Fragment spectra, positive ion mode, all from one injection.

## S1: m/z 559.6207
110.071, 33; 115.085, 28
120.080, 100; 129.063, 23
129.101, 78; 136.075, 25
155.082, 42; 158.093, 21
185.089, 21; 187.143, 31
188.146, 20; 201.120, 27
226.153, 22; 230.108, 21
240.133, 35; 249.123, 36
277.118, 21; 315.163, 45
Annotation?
Small ions: 115.085 C5H11N2O+. Elutes at 240 s.

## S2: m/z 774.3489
110.069, 16; 129.102, 24
158.043, 35 <C6H8NO4+>; 173.121, 14
203.063, 28; 212.104, 14
231.058, 52; 240.132, 14 <C11H18N3O3+>
273.071, 36; 370.083, 24
388.097, 100; 389.101, 39
473.186, 47; 501.181, 78
502.184, 24; 572.218, 48 <C23H34N5O12+>
573.219, 17; 643.255, 17
What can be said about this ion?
Tentative composition C32H52N7O15+. (p = 0.55). Elutes at 267 s.

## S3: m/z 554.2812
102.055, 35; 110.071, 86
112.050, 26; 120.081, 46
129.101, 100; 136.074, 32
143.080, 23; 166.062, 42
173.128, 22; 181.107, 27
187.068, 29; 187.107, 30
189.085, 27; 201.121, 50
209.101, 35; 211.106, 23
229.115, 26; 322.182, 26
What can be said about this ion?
Small ions: 102.055 C4H8NO2+. Elutes at 264 s.

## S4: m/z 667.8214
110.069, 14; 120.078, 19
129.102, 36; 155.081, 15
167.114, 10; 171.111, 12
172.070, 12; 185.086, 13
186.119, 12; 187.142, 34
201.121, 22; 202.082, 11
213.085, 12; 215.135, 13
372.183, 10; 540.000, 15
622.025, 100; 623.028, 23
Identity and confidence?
Unknown. Elutes at 275 s.

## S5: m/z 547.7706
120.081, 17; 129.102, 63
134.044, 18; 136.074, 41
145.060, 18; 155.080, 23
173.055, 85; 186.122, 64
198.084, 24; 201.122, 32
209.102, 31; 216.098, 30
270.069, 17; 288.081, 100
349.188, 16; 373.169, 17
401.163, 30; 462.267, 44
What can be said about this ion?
No annotation. Elutes at 245 s.

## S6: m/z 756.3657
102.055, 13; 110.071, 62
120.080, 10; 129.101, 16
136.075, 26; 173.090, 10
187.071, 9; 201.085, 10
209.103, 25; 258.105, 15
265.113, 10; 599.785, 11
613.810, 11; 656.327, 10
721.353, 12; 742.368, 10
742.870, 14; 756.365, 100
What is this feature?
Small ions: 102.055 C4H8NO2+. Elutes at 237 s.

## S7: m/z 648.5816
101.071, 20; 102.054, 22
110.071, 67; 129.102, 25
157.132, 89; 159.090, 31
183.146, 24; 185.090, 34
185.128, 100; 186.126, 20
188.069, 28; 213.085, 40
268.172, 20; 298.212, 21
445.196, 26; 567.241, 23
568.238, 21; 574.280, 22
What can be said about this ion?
Small ions: 102.054 C4H8NO2+, 101.071 C4H9N2O+. Elutes at 252 s.

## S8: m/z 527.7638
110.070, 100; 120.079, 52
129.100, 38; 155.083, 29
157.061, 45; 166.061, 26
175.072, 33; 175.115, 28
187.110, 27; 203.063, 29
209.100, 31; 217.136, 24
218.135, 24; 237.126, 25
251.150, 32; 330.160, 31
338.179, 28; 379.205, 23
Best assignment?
No confident match or formula. Elutes at 246 s.

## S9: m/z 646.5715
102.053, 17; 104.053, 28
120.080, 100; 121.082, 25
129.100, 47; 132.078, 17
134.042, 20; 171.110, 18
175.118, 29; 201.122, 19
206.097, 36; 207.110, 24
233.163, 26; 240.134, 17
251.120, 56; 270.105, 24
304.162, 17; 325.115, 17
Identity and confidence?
Small ions: 102.053 C4H8NO2+. Elutes at 276 s.

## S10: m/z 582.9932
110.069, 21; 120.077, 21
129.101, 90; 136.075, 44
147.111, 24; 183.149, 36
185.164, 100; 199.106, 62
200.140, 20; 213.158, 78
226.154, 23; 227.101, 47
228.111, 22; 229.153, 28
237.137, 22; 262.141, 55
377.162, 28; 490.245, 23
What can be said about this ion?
Small ions: 147.111 C6H15N2O2+. Elutes at 256 s.

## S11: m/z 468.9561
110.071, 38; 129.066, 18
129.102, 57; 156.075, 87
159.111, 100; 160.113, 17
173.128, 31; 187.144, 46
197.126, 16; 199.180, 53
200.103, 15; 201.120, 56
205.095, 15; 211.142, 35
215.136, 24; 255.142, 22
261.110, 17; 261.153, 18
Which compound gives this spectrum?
No confident match or formula. Elutes at 262 s.

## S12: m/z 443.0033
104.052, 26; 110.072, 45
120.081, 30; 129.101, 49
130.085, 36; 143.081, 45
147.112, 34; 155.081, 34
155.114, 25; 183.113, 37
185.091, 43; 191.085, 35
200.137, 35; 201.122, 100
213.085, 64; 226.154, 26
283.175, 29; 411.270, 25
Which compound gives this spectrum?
Unknown. Elutes at 266 s.

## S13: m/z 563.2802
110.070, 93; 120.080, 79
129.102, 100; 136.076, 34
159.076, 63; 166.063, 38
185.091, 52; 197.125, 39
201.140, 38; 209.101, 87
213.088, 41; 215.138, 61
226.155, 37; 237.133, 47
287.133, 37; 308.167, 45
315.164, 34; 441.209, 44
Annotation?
Unknown. Elutes at 239 s.

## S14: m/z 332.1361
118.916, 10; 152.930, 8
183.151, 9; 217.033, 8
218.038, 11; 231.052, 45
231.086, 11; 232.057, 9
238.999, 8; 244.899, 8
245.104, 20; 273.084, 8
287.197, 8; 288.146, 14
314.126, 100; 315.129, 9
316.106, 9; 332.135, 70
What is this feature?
Mass differences fit H2O to 314.126, CO2 to 288.146. Elutes at 273 s.

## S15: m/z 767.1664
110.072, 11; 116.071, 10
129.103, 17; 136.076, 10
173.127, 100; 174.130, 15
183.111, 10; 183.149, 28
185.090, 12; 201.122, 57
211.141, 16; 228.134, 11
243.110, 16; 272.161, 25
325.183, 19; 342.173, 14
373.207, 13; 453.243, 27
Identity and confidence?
Small ions: 136.076 C8H10NO+, 116.071 C5H10NO2+. Elutes at 255 s.

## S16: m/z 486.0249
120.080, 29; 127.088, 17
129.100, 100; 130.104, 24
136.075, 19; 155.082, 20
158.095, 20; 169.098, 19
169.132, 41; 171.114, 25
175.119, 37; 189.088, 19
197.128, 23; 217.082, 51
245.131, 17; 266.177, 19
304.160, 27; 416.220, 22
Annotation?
Unknown. Elutes at 276 s.

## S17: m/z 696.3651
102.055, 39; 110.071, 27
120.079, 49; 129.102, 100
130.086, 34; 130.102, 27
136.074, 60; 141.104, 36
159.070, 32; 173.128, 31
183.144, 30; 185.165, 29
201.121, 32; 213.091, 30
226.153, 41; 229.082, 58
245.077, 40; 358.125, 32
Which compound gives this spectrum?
Small ions: 102.055 C4H8NO2+. Elutes at 254 s.

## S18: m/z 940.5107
120.081, 13; 138.054, 8 <C7H8NO2+>
199.110, 11 <C14H15O+>; 233.164, 7 <C14H21N2O+>
245.124, 5; 248.159, 17
261.159, 16 <C15H21N2O2+>; 274.091, 8
300.159, 7; 318.170, 5
330.182, 13; 348.193, 6
359.190, 6; 446.260, 59
447.262, 15; 680.362, 7
923.496, 5; 940.514, 100 <C46H70N9O12+ precursor>
Annotation?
Tentative composition C46H70N9O12+. (p = 0.68). Elutes at 250 s.

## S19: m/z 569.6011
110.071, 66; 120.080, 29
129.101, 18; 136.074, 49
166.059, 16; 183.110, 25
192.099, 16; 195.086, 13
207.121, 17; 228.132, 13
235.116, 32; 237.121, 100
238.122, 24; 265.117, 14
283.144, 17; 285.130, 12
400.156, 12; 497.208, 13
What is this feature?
No annotation. Elutes at 271 s.

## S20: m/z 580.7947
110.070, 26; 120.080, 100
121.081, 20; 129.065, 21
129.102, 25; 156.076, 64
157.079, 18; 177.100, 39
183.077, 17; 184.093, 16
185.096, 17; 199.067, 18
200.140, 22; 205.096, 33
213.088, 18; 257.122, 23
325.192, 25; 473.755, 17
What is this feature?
No annotation. Elutes at 259 s.

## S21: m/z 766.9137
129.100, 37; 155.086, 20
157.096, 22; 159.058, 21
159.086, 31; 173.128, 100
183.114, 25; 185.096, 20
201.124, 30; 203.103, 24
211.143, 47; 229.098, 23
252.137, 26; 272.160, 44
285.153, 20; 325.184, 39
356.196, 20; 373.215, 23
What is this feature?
Small ions: 155.086 C12H11+. Elutes at 257 s.

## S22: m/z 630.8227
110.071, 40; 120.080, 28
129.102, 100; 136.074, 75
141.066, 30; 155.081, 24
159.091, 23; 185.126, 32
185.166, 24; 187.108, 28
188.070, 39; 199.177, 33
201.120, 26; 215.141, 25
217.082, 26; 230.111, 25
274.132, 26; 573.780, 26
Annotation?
Unassigned. Elutes at 243 s.

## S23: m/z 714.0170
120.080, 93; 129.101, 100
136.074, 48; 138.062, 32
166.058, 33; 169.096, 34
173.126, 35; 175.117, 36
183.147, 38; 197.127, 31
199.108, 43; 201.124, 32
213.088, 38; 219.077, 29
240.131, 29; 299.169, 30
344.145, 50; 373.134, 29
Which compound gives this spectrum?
Unknown. Elutes at 269 s.

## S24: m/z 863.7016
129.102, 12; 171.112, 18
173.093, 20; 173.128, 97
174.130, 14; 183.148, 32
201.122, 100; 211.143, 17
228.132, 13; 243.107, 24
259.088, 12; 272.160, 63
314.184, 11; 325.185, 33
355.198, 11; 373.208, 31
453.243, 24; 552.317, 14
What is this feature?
Not annotated. Elutes at 255 s.

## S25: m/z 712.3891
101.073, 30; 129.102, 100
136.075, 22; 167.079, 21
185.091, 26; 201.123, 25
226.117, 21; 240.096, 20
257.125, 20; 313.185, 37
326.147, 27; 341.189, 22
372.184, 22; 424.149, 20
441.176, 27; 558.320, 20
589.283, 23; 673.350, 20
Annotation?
Unknown. Elutes at 265 s.

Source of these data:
Species: Homo sapiens
Mass spectrometer: maXis
Preparation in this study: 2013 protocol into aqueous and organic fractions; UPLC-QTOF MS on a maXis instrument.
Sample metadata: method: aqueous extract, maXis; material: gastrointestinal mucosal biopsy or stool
Dataset: Human dataset
Accession: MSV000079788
